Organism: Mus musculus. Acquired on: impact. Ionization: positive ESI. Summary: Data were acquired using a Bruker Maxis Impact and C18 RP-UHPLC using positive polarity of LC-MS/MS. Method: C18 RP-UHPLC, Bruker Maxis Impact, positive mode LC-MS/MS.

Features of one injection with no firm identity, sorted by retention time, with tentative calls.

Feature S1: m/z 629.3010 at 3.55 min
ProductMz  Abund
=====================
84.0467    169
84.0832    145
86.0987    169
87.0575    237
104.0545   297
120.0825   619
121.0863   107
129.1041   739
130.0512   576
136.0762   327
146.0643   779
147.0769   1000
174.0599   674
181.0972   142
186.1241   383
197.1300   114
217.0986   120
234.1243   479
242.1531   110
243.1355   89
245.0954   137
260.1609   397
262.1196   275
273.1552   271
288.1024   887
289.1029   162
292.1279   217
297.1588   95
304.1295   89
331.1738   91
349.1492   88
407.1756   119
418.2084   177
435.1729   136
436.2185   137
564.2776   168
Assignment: Low-mass fragments fit 147.0769 C5H11N2O3+, 130.0512 C5H8NO3+, 129.1041 C6H13N2O+, 120.0825 C8H10N+. Often a marker: 120.0825 (phenylalanine immonium); isomers are possible.

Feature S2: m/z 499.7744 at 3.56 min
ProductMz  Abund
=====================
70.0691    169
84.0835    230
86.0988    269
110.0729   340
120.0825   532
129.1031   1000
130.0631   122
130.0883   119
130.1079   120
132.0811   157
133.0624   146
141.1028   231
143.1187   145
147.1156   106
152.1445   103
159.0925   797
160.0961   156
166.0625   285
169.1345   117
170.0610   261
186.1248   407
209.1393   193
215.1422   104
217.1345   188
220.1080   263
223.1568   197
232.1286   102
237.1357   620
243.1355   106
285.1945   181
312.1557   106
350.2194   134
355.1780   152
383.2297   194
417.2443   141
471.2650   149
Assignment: Low-mass fragments fit 159.0925 C10H11N2+, 152.1445 C10H18N+, 130.0883 C6H12NO2+, 120.0825 C8H10N+. Often a marker: 159.0925 (tryptophan immonium), 120.0825 (phenylalanine immonium); isomers are possible.

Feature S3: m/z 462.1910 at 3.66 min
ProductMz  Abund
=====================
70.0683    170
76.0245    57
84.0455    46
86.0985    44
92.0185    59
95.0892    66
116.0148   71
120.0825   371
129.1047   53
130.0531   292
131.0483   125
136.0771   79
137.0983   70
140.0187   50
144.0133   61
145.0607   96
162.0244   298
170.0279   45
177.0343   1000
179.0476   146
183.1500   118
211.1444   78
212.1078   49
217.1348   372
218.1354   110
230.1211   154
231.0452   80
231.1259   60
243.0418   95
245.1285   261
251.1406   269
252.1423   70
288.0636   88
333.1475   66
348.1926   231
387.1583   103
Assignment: Ion C19H32N3O8S+, likely [M+H]+ of C19H31N3O8S; structure open.
Structure candidates for C19H31N3O8S [M+H]+, most likely first: CCCCCC1OC(=O)CC1SCC(NC(=O)CCC(N)C(=O)O)C(=O)NCC(=O)O (in silico), p=0.15; not listed, p=0.85
Peak assignments: 84.0455 = C4H6NO+; 120.0825 = C8H10N+; 130.0531 = C8H6N2+•; 131.0483 = C7H5N3+•; 136.0771 = C8H10NO+; 144.0133 = C5H6NO2S+; 145.0607 = C5H9N2O3+; 170.0279 = C7H8NO2S+; 179.0476 = C8H7N2O3+; 183.1500 = C10H19N2O+; 211.1444 = C11H19N2O2+; 217.1348 = C13H17N2O+; 230.1211 = C11H20NO2S+; 243.0418 = C12H7N2O4+; 245.1285 = C14H17N2O2+; 251.1406 = C13H19N2O3+; 333.1475 = C17H21N2O5+ (C2H11NO3S lost); 348.1926 = C18H26N3O4+ (CH6O4S lost)

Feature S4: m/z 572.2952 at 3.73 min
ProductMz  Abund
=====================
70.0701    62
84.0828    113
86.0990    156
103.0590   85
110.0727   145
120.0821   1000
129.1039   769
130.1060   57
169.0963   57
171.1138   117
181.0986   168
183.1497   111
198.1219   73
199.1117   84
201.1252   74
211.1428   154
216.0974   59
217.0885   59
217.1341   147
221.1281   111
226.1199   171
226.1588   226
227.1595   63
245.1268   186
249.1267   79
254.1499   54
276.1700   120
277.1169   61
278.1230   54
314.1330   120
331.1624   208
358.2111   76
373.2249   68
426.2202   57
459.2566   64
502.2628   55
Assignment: Best ion formula, uncertain: C25H42N5O10+. The call may need more than this one scan.
Peak assignments: 110.0727 = C5H8N3+; 120.0821 = C8H10N+; 129.1039 = C6H13N2O+; 171.1138 = C8H15N2O2+; 181.0986 = C9H13N2O2+; 183.1497 = C10H19N2O+; 201.1252 = C9H17N2O3+; 211.1428 = C6H19N4O4+; 217.0885 = C13H13O3+; 217.1341 = C13H17N2O+; 226.1199 = C10H16N3O3+; 245.1268 = C9H17N4O4+; 249.1267 = C13H17N2O3+; 277.1169 = C9H17N4O6+; 426.2202 = C15H32N5O9+ (C10H10O lost)

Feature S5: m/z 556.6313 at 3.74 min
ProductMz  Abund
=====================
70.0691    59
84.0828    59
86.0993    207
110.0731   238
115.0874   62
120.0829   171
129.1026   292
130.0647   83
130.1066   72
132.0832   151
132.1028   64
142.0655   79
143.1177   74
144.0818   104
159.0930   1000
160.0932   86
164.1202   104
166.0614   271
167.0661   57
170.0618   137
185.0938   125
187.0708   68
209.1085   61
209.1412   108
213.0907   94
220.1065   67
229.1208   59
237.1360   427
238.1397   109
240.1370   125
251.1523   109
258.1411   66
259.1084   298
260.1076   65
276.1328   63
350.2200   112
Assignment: Low-mass fragments fit 144.0818 C10H10N+, 142.0655 C10H8N+, 115.0874 C5H11N2O+.

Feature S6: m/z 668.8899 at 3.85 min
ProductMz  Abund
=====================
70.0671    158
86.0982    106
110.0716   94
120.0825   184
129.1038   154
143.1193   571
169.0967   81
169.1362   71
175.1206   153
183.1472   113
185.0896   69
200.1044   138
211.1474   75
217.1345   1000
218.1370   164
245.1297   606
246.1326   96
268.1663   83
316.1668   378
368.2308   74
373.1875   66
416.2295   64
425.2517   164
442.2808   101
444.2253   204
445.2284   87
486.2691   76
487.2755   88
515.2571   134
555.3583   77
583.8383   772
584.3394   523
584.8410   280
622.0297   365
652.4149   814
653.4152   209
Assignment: Low-mass fragments fit 129.1038 C6H13N2O+, 120.0825 C8H10N+, 110.0716 C5H8N3+, 86.0982 C5H12N+. Often a marker: 120.0825 (phenylalanine immonium); isomers are possible.

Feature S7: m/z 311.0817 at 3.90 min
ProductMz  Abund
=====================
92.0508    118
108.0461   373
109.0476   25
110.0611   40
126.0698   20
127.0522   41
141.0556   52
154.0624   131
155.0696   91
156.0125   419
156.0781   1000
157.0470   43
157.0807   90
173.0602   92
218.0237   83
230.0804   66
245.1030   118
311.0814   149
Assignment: [M+H]+ of C12H14N4O4S, probably Sulfadimethoxine, COc1cc(NS(=O)(=O)c2ccc(N)cc2)nc(OC)n1.
Structure candidates for C12H14N4O4S [M+H]+, most likely first: Sulfadimethoxine, COc1cc(NS(=O)(=O)c2ccc(N)cc2)nc(OC)n1, p=0.79; sulphamoprine, COc1cc(OC)nc(NS(=O)(=O)c2ccc(N)cc2)n1, p=0.09; Sulfadoxine, COc1ncnc(NS(=O)(=O)c2ccc(N)cc2)c1OC, p=0.05; not listed, p=0.07
Peak assignments: 92.0508 = C6H6N+ (*c1ccc(N)cc1); 108.0461 = C6H6NO+; 127.0522 = C5H7N2O2+ (C7H8N2O2S lost); 141.0556 = C7H9O3+ (C5H6N4OS lost); 154.0624 = C6H8N3O2+ (*Nc1cc(OC)nc(OC)n1); 156.0125 = C6H6NO2S+ (*S(=O)(=O)c1ccc(N)cc1); 156.0781 = C6H10N3O2+ (*Nc1cc(OC)nc(OC)n1); 218.0237 = C6H8N3O4S+ (*S(=O)(=O)Nc1cc(OC)nc(OC)n1); 311.0814 = C12H15N4O4S+ precursor

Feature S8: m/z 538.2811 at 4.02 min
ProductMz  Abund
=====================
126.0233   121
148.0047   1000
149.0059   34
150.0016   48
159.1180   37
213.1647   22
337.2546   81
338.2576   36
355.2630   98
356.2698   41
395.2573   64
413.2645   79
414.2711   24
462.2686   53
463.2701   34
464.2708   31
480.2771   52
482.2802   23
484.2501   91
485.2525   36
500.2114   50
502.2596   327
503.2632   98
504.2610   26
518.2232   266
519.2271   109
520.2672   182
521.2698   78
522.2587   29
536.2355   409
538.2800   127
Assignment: Ion C26H45NNaO7S+, likely [M+Na]+ of C26H45NO7S; structure open.

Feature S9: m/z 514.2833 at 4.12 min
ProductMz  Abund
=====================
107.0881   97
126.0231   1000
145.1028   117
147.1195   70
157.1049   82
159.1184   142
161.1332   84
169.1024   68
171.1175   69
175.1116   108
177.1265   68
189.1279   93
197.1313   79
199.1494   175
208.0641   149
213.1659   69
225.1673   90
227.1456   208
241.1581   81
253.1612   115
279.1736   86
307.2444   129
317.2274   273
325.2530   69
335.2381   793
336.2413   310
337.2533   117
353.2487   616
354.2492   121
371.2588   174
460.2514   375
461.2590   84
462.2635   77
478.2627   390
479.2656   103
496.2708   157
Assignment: [M+H]+ of C26H43NO7S; best candidate, uncertain: 7-oxo-taurodeoxycholate, CC(CCC(=O)NCCS(=O)(=O)O)C1CCC2C3C(=O)CC4CC(O)CCC4(C)C3CC(O)C12C.
Structure candidates for C26H43NO7S [M+H]+, most likely first: 7-oxo-taurodeoxycholate, CC(CCC(=O)NCCS(=O)(=O)O)C1CCC2C3C(=O)CC4CC(O)CCC4(C)C3CC(O)C12C, p=0.51; not listed, p=0.49
Peak assignments: 126.0231 = C2H8NO3S+; 145.1028 = C11H13+; 157.1049 = C9H17S+; 159.1184 = C12H15+; 161.1332 = C12H17+; 169.1024 = C13H13+; 171.1175 = C13H15+; 189.1279 = C13H17O+; 199.1494 = C15H19+; 208.0641 = C7H14NO4S+; 213.1659 = C16H21+; 225.1673 = C14H25S+; 227.1456 = C16H19O+; 253.1612 = C18H21O+; 307.2444 = C23H31+; 317.2274 = C24H29+ (C2H15NO7S lost); 325.2530 = C23H33O+ (C3H11NO6S lost); 335.2381 = C24H31O+ (C2H13NO6S lost); 337.2533 = C24H33O+ (C2H11NO6S lost); 353.2487 = C24H33O2+ (C2H11NO5S lost); 371.2588 = C24H35O3+ (C2H9NO4S lost); 460.2514 = C23H40O7S+•; 461.2590 = C23H41O7S+ (C3H3N lost); 478.2627 = C26H40NO5S+ (2 H2O lost)

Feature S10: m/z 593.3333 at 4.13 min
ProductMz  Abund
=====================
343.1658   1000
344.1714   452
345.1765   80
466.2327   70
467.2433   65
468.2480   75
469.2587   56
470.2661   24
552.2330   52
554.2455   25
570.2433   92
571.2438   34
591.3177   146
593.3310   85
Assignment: Ion C33H45N4O6+, likely [M+H]+ of C33H44N4O6; structure open.
Structure candidates for C33H44N4O6 [M+H]+, most likely first: CCC1=C(C)C(=O)NC1CC1=NC(=Cc2[nH]c(CC3NC(=O)C(CC)C3C)c(C)c2CCC(=O)O)C(CCC(=O)O)=C1C (in silico), p=0.12; CCC=C(C)C(Cc1[nH]c(C=C2N=C(CC3NC(=O)C(C)=C3CC)C(C)=C2CCC(=O)O)c(CCC(=O)O)c1C)NC=O, p=0.04; not listed, p=0.84
Peak assignments: 467.2433 = C28H35O6+ (C5H10N4 lost); 469.2587 = C28H37O6+ (C5H8N4 lost); 593.3310 = C33H45N4O6+ precursor

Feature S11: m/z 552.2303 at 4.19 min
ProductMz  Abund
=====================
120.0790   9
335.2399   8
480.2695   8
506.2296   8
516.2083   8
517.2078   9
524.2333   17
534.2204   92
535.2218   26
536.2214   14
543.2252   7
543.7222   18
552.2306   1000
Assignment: Precursor loses H2O to 534.2204.

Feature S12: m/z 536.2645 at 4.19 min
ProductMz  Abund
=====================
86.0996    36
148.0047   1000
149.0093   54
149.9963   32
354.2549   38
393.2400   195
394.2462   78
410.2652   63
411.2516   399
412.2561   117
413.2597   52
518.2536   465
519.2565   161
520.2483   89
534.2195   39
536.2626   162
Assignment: [M+Na]+ of C26H43NO7S; a weak lead is CC(CCC(=O)NCCS(=O)(=O)O)C1CCC2C3C(O)CC4CC(O)CCC4(C)C3CC(=O)C12C or something close to it.
Peak assignments: 411.2516 = C24H36NaO4+ (C2H7NO3S lost)

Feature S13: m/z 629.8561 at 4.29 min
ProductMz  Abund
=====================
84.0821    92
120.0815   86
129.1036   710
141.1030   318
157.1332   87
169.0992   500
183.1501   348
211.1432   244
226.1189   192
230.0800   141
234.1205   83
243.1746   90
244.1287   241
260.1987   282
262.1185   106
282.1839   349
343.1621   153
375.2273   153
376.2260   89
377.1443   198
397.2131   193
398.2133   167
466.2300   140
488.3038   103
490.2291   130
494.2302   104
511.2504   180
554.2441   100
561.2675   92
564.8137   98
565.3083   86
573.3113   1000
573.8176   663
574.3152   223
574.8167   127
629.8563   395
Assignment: Low-mass fragments fit 129.1036 C6H13N2O+, 120.0815 C8H10N+, 84.0821 C5H10N+.

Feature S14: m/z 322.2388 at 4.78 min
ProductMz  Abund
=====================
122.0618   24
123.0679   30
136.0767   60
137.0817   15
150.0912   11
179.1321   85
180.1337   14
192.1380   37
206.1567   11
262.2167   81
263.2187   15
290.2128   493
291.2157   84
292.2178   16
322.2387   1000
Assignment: [M+H]+ of C19H31NO3; a weak lead is methyl 12-(5-hydroxy-6-methyl-2-pyridinyl)dodecanoate, COC(=O)CCCCCCCCCCCc1ccc(O)c(C)n1 or something close to it.
Structure candidates for C19H31NO3 [M+H]+, most likely first: methyl 12-(5-hydroxy-6-methyl-2-pyridinyl)dodecanoate, COC(=O)CCCCCCCCCCCc1ccc(O)c(C)n1, p=0.27; not listed, p=0.73
Peak assignments: 122.0618 = C7H8NO+; 136.0767 = C8H10NO+ (C11H22O2 lost); 179.1321 = C11H17NO+•; 262.2167 = C17H28NO+ (C2H4O2 lost); 290.2128 = C18H28NO2+ (CH4O lost); 322.2387 = C19H32NO3+ precursor

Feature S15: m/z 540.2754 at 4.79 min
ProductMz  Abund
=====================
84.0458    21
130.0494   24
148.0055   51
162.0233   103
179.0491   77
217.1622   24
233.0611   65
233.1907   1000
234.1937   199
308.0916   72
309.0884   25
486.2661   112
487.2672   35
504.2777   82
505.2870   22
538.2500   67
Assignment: Best ion formula, uncertain: C26H42N3O7S+.
Peak assignments: 162.0233 = C5H8NO3S+; 233.1907 = C16H25O+

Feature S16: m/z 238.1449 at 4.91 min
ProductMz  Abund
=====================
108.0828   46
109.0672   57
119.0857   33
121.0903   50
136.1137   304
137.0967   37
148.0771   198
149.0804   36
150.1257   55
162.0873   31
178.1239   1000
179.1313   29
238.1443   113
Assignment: Ion C13H20NO3+, likely [M+H]+ of C13H19NO3; structure open.
Peak assignments: 136.1137 = C9H14N+ (C4H6O3 lost); 148.0771 = C9H10NO+ (C4H10O2 lost); 178.1239 = C11H16NO+ (C2H4O2 lost); 238.1443 = C13H20NO3+ precursor
